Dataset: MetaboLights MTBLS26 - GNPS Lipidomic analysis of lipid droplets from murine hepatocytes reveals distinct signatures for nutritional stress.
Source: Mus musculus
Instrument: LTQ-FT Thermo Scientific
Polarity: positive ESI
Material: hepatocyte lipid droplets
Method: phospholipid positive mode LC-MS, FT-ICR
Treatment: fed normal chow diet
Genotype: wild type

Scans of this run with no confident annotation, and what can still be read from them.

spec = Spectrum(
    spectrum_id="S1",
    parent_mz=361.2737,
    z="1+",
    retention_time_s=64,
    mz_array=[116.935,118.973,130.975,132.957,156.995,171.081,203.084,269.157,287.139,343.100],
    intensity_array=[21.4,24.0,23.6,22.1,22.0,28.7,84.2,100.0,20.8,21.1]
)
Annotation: Tentative composition C23H37O3+. A better scan would help confirm this. Some main peaks are unassigned, so the spectrum may be mixed.

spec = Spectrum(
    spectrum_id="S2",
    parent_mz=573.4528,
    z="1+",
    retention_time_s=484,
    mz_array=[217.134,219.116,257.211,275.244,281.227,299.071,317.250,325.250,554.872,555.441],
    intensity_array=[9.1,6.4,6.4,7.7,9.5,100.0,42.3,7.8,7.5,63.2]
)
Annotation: Tentative composition C36H61O5+.
Peak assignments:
219.116: C17H15+
257.211: C15H29O3+
281.227: C21H29+
317.250: C21H33O2+
325.250: C23H33O+
555.441: C36H59O4+

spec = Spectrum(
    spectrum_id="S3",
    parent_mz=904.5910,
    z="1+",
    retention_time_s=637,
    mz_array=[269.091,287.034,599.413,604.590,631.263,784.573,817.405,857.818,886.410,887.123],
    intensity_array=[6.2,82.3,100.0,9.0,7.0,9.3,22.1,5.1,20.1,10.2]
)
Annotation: Tentatively the lipid PI 38:4 (C47H83O13P, [M+NH4]+). A better scan would help confirm this.
Peak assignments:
599.413: C33H59O9+
